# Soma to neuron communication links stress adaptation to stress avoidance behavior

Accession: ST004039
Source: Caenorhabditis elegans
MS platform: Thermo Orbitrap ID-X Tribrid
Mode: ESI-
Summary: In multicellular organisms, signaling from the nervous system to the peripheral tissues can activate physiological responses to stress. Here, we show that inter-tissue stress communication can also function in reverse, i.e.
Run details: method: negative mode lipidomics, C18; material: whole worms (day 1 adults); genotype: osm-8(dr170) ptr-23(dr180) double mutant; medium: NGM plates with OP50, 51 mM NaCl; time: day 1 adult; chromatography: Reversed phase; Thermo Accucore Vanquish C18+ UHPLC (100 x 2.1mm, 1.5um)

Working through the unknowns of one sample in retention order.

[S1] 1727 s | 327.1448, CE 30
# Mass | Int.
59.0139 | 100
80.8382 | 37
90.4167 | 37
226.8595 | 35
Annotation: Best ion formula, uncertain: C16H23O7-. This scan alone may not settle the call. The spectrum may be mixed.

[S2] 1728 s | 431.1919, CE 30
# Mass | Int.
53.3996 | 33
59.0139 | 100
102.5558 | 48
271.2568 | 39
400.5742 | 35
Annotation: Composition C20H31O10-; not identified further. This scan alone may not settle the call. Much of the strong signal is not assigned to this ion. The spectrum may be mixed.

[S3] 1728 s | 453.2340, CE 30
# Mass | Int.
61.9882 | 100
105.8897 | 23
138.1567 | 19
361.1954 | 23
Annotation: Best ion formula, uncertain: C20H37O11-. This ion alone may not settle the call. Much of the strong signal is not assigned to this ion. The spectrum may be mixed.

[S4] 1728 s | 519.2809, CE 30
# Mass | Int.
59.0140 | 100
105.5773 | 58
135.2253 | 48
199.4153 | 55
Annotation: Best ion formula, uncertain: C25H43O11-. This ion alone may not settle the call. Much of the strong signal is not assigned to this ion. The spectrum may be mixed.

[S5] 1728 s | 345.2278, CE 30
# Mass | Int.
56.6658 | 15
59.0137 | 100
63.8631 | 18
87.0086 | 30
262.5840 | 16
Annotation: Composition C18H33O6-; not identified further. The spectrum may be mixed.
Peaks: 59.0137 = C2H3O2-; 87.0086 = C3H3O3-

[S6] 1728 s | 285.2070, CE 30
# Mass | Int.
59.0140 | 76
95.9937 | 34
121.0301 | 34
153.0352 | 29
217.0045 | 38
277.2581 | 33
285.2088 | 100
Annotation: Best ion formula, uncertain: C16H29O4-. The spectrum may be mixed.

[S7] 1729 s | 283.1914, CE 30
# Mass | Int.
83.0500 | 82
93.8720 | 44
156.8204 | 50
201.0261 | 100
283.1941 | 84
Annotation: Best ion formula, uncertain: C16H27O4-. The spectrum may be mixed.

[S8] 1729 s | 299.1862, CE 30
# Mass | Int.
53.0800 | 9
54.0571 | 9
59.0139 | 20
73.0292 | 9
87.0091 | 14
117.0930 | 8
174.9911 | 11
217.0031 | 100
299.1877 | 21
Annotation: Best ion formula, uncertain: C16H27O5-. This ion alone may not settle the call. Much of the strong signal is not assigned to this ion. The spectrum may be mixed.
